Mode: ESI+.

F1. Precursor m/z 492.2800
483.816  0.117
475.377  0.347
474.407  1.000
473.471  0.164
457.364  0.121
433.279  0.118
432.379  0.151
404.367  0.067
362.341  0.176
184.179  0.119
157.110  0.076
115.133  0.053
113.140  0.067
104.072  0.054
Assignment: Composition C23H42NO10+; not identified further. This scan alone may not settle the call. Retention 6.4 min.

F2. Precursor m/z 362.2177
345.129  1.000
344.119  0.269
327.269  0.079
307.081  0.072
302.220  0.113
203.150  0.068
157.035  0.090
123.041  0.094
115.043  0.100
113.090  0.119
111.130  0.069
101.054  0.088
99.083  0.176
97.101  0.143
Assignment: Composition C17H32NO7+; not identified further. This scan alone may not settle the call. Retention 6.8 min.

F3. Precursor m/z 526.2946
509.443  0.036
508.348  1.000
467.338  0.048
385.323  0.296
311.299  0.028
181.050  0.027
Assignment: Ion formula probably C30H36N7O2+. This scan alone may not settle the call. Retention 6.8 min.

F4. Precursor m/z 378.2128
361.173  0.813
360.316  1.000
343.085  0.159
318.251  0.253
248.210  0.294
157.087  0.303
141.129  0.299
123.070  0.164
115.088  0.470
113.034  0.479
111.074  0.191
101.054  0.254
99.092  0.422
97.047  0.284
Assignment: By mass alone: 99.092 C5H11N2+. Retention 6.8 min.

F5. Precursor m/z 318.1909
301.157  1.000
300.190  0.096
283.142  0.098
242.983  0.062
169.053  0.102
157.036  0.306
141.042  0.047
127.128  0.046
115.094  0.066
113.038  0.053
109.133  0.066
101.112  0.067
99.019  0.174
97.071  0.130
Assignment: Composition C15H28NO6+; not identified further. This scan alone may not settle the call. Some main peaks are unassigned, so the spectrum may be mixed. Retention 7.1 min.

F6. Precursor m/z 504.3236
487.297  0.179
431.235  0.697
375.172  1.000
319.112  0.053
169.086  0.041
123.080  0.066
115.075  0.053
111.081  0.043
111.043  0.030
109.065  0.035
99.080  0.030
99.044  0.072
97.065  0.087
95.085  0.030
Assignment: Ion formula probably C29H47NO4P+. Retention 6.2 min.
Assigned peaks: m/z 97.065 C6H9O+; m/z 111.081 C7H11O+; m/z 123.080 C8H11O+; m/z 375.172 C21H28O4P+ (loss of C8H19N); m/z 431.235 C25H36O4P+ (loss of C4H11N); m/z 487.297 C29H44O4P+ (loss of NH3)
Candidates for C29H43O4P [M+NH4]+, with the chance of each: CC(C)(C)c1cc2c(c(C(C)(C)C)c1)OP(=O)(O)Oc1c(cc(C(C)(C)C)cc1C(C)(C)C)C2, p=47%; not listed, p=53%

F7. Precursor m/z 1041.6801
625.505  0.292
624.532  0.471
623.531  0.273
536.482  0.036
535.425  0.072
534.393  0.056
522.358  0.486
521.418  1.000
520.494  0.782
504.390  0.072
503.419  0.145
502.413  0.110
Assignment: Ion formula probably C52H101N2O14P2+. The selected precursor is its M+2 isotope peak. Retention 6.9 min.

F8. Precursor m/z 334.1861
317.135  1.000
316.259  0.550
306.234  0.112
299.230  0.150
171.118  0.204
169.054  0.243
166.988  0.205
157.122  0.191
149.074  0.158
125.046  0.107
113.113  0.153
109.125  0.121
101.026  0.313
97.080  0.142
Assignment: Composition C15H28NO7+; not identified further. This scan alone may not settle the call. Retention 6.2 min.

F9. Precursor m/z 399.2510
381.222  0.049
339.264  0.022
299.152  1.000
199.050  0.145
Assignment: Composition C18H40O7P+; not identified further. This scan alone may not settle the call. Some main peaks are unassigned, so the spectrum may be mixed. Retention 6.4 min.

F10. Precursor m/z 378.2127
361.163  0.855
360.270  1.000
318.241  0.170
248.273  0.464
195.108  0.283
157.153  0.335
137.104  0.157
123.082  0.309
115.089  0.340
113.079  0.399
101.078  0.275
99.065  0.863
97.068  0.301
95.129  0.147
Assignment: Ion formula probably C17H32NO8+. This scan alone may not settle the call. Retention 7.2 min.

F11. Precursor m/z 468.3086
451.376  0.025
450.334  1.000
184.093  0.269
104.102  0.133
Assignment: Composition C22H47NO7P+; not identified further. This scan alone may not settle the call. Some main peaks are unassigned, so the spectrum may be mixed. Retention 6.4 min.

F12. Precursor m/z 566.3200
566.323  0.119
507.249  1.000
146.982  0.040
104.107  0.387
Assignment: Likely the lipid LPC 20:4 (C28H50NO7P, [M+Na]+). Retention 6.7 min.
Assigned peaks: m/z 104.107 C5H14NO+; m/z 146.982 C2H5NaO4P+; m/z 507.249 C25H41NaO7P+ (loss of C3H9N); m/z 566.323 C28H50NNaO7P+ precursor

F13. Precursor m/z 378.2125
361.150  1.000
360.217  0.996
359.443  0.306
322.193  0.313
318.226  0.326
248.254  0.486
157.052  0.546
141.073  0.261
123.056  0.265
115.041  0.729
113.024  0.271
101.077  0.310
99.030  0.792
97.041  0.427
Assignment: By mass alone: 123.056 C6H7N2O+, 113.024 C5H5O3+. Retention 6.2 min.

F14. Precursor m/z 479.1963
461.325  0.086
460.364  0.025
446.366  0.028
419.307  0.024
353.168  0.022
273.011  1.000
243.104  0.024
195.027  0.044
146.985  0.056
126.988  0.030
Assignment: Ion formula probably C21H37O8P2+. This scan alone may not settle the call. Some main peaks are unassigned, so the spectrum may be mixed. Retention 6.5 min.

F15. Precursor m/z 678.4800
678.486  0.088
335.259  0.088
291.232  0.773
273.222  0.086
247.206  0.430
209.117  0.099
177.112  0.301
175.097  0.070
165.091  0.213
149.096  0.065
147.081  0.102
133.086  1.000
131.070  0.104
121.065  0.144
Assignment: [M+NH4]+ of C35H64O11; a weak lead is CCCCCCCCCc1ccc(OCCOCCOCCOCCOCCOCCOCCOCCOCCOCCO)cc1 or something close to it. Likely class: Phenol ethers. Retention 6.5 min.
Assigned peaks: m/z 121.065 C8H9O+; m/z 131.070 C6H11O3+; m/z 133.086 C6H13O3+; m/z 147.081 C10H11O+; m/z 149.096 C10H13O+; m/z 165.091 C10H13O2+; m/z 175.097 C8H15O4+; m/z 177.112 C8H17O4+; m/z 209.117 C12H17O3+; m/z 247.206 C17H27O+; m/z 273.222 C19H29O+; m/z 291.232 C19H31O2+; m/z 335.259 C21H35O3+; m/z 678.486 C35H68NO11+ precursor
Candidates for C35H64O11 [M+NH4]+, with the chance of each: CCCCCCCCCc1ccc(OCCOCCOCCOCCOCCOCCOCCOCCOCCOCCO)cc1, p=34%; CC(C)CC(C)CC(C)c1ccc(OCCOCCOCCOCCOCCOCCOCCOCCOCCOCCO)cc1, p=6%; CCC(C)CCC(CC)c1ccc(OCCOCCOCCOCCOCCOCCOCCOCCOCCOCCO)cc1, p=6%; CCCCCCC(C)(C)c1ccc(OCCOCCOCCOCCOCCOCCOCCOCCOCCOCCO)cc1, p=4%; CC(C)CCCCCCc1ccc(OCCOCCOCCOCCOCCOCCOCCOCCOCCOCCO)cc1, p=3%; not listed, p=47%

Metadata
Mass spectrometer: LTQ Velos ETD
Run type: pooled QC
Method: LC-MS/MS lipidomics positive mode
Data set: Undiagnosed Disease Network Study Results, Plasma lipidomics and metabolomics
